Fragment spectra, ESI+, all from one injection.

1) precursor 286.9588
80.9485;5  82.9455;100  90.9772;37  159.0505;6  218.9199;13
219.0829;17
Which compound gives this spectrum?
Likely inorganic or metal-containing ion. Retention time: 34 s.

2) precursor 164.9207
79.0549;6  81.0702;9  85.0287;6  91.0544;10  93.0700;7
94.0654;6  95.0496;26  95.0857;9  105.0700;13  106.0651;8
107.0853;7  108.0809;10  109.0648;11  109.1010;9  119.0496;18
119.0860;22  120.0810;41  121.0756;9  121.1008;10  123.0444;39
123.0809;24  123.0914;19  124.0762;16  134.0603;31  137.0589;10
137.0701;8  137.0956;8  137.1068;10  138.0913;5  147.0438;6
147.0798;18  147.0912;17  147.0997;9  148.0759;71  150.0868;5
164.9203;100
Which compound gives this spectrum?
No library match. No formula scored well. Retention time: 36 s.

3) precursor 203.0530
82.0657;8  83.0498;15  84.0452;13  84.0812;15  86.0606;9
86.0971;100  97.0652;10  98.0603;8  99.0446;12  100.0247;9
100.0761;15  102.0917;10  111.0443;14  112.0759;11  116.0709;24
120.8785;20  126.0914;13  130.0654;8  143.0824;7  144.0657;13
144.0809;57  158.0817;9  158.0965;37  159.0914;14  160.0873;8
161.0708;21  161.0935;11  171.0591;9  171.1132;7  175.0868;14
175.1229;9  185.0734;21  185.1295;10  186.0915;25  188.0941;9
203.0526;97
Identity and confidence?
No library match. No formula scored well. Fragments with one fitting formula: 130.0654 C9H8N+, 98.0603 C5H8NO+, 84.0452 C4H6NO+, 82.0657 C5H8N+. Retention time: 36 s.

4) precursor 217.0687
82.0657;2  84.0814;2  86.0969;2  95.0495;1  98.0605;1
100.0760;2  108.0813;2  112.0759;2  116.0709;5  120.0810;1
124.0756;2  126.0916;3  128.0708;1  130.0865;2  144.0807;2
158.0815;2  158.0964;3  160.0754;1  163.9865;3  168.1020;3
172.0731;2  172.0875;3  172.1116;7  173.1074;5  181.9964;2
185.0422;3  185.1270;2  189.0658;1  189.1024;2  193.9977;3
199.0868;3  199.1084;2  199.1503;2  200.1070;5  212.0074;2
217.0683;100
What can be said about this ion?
Likely inorganic or metal-containing ion. This scan alone may not settle the call. Retention time: 37 s.

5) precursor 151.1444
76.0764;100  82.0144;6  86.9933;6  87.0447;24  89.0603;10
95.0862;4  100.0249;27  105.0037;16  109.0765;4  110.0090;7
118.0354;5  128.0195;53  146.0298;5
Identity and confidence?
Possibly a dimer of the ion at 76.0764. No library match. No formula scored well. Fragments with one fitting formula: 76.0764 C3H10NO+. Retention time: 38 s.

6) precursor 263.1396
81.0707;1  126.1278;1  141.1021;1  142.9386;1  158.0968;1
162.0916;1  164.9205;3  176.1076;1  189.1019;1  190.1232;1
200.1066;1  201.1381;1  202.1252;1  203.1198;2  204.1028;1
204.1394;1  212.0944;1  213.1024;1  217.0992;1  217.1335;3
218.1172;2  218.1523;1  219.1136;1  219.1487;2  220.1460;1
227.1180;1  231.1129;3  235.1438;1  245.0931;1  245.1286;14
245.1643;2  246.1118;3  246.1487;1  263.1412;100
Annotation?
Tentative composition C14H19N2O3+. Retention time: 38 s.
Annotated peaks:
263.1412 C14H19N2O3+ (precursor)
245.1286 C14H17N2O2+ (H2O lost)
231.1129 C13H15N2O2+ (CH4O lost)
227.1180 C14H15N2O+ (2 H2O lost)
219.1136 C12H15N2O2+ (C2H4O lost)
217.1335 C13H17N2O+ (CH2O2 lost)
213.1024 C13H13N2O+ (CH6O2 lost)
204.1394 C13H18NO+ (CHNO2 lost)
204.1028 C12H14NO2+ (C2H5NO lost)
190.1232 C12H16NO+ (C2H3NO2 lost)
189.1019 C11H13N2O+ (C3H6O2 lost)
176.1076 C11H14NO+ (C3H5NO2 lost)
162.0916 C10H12NO+
158.0968 C11H12N+
141.1021 C7H13N2O+
126.1278 C8H16N+
81.0707 C6H9+

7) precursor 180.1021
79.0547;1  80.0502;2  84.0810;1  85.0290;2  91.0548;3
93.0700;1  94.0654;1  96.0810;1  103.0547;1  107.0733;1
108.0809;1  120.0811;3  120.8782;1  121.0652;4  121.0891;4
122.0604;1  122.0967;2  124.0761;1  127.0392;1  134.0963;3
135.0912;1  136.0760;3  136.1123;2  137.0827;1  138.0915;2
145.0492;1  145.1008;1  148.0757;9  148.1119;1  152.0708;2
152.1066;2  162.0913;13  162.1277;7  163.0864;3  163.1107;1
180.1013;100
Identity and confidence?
Likely formula C10H13NO2 ([M+H]+, ion C10H14NO2+). Retention time: 38 s.
Annotated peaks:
180.1013 C10H14NO2+ (precursor)
162.0913 C10H12NO+ (H2O lost)
152.1066 C9H14NO+ (CO lost)
152.0708 C8H10NO2+ (C2H4 lost)
148.0757 C9H10NO+ (CH4O lost)
138.0915 C8H12NO+ (C2H2O lost)
136.1123 C9H14N+ (CO2 lost)
136.0760 C8H10NO+ (C2H4O lost)
134.0963 C9H12N+ (CH2O2 lost)
124.0761 C7H10NO+ (C3H4O lost)
122.0967 C8H12N+ (C2H2O2 lost)
122.0604 C7H8NO+ (C3H6O lost)
121.0652 C8H9O+ (C2H5NO lost)
120.0811 C8H10N+ (C2H4O2 lost)
108.0809 C7H10N+ (C3H4O2 lost)
103.0547 C8H7+ (C2H7NO2 lost)
96.0810 C6H10N+ (C4H4O2 lost)
94.0654 C6H8N+ (C4H6O2 lost)
93.0700 C7H9+ (C3H5NO2 lost)
91.0548 C7H7+ (C3H7NO2 lost)
85.0290 C4H5O2+ (C6H9N lost)
84.0810 C5H10N+ (C5H4O2 lost)
80.0502 C5H6N+
79.0547 C6H7+

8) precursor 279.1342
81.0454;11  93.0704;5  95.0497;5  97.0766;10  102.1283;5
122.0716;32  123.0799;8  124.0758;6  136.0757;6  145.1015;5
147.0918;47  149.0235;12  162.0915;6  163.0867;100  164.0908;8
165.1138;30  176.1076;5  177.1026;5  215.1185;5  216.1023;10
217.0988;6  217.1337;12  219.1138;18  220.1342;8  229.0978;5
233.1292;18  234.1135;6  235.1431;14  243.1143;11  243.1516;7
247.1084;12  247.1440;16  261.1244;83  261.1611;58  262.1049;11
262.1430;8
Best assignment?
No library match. No formula scored well. Losses from the precursor: H2O to 261.1244, CH2O2 to 233.1292, C2H4O2 to 219.1138, C5H8O4 to 147.0918. Fragments with one fitting formula: 163.0867 C9H11N2O+, 162.0915 C10H12NO+, 147.0918 C9H11N2+, 136.0757 C8H10NO+, 124.0758 C7H10NO+, 122.0716 C6H8N3+, 97.0766 C5H9N2+, 95.0497 C6H7O+, 93.0704 C7H9+, 81.0454 C4H5N2+. Retention time: 39 s.

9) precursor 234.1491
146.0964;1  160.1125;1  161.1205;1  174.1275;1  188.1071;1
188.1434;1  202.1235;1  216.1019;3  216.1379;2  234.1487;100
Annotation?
The ion is C14H20NO2+. Retention time: 39 s.
Annotated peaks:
234.1487 C14H20NO2+ (precursor)
202.1235 C13H16NO+ (CH4O lost)
188.1434 C13H18N+ (CH2O2 lost)
188.1071 C12H14NO+ (C2H6O lost)
174.1275 C12H16N+ (C2H4O2 lost)
161.1205 C11H15N+•
160.1125 C11H14N+ (C3H6O2 lost)
146.0964 C10H12N+ (C4H8O2 lost)

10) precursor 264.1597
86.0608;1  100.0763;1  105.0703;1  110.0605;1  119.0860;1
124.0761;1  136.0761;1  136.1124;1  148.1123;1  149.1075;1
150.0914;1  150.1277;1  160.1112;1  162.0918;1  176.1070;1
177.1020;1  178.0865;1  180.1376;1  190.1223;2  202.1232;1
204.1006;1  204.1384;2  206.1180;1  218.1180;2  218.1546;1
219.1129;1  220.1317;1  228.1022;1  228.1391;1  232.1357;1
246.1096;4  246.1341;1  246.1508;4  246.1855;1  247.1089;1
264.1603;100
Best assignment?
Likely formula C15H21NO3 ([M+H]+, ion C15H22NO3+). Retention time: 40 s.

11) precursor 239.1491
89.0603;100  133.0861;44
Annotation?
[M+H]+ of C10H22O6, probably pentaethylene glycol, OCCOCCOCCOCCOCCO. Retention time: 40 s.
Ranked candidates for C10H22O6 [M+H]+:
pentaethylene glycol, OCCOCCOCCOCCOCCO: 0.90
not listed: 0.10
Annotated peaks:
89.0603 C4H9O2+ (*CCOCCO)

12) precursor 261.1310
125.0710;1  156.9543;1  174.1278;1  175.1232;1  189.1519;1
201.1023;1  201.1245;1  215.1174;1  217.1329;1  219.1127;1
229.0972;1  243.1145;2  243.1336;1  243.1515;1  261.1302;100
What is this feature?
The ion is C10H22NaO6+. This ion alone may not settle the call. Retention time: 40 s.

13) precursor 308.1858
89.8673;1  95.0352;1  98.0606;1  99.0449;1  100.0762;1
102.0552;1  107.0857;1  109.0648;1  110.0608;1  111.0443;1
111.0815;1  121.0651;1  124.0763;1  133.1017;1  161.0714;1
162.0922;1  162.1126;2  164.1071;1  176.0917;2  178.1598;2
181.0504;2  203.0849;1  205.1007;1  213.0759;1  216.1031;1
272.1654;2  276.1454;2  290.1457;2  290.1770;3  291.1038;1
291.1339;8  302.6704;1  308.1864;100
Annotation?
Likely formula C17H25NO4 ([M+H]+, ion C17H26NO4+). Retention time: 44 s.
Annotated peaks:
308.1864 C17H26NO4+ (precursor)
272.1654 C17H22NO2+ (2 H2O lost)
181.0504 C9H9O4+
178.1598 C12H20N+
176.0917 C7H14NO4+
164.1071 C10H14NO+
162.1126 C7H16NO3+
162.0922 C10H12NO+
124.0763 C7H10NO+
121.0651 C8H9O+
111.0815 C7H11O+
111.0443 C6H7O2+
110.0608 C6H8NO+
109.0648 C7H9O+
107.0857 C8H11+
102.0552 C4H8NO2+
100.0762 C5H10NO+
99.0449 C5H7O2+
98.0606 C5H8NO+

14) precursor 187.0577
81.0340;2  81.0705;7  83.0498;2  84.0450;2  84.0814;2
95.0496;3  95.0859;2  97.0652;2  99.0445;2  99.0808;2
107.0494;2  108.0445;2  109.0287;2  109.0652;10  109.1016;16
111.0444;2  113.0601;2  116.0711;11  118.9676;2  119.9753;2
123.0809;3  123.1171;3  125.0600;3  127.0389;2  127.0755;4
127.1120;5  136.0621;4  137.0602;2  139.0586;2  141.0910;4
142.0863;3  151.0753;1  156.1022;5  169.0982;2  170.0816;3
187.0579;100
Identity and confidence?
The ion is C6H12NaO5+. This scan alone may not settle the call. Retention time: 51 s.

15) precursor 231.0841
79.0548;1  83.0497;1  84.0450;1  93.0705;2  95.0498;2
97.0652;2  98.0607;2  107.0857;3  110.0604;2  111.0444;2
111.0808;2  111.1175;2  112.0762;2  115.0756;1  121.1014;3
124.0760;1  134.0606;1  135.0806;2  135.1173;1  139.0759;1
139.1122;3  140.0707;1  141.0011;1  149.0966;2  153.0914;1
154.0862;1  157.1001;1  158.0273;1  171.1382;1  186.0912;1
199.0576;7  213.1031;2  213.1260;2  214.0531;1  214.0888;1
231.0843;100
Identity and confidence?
Tentative composition C8H16NaO6+. This scan alone may not settle the call. Retention time: 51 s.

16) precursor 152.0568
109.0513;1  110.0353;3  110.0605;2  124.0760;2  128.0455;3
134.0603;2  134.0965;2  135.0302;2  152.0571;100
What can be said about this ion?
The ion is C5H6N5O+. Retention time: 51 s.

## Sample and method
Source given for the study: environmental samples
Mass spectrometer: Q Exactive
Extract: solid-phase extraction, PPL cartridge
Material: seawater dissolved organic matter
Setting: California Current Ecosystem, open ocean
Study: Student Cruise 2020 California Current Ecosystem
Keywords: DOM, Ocean, CCE
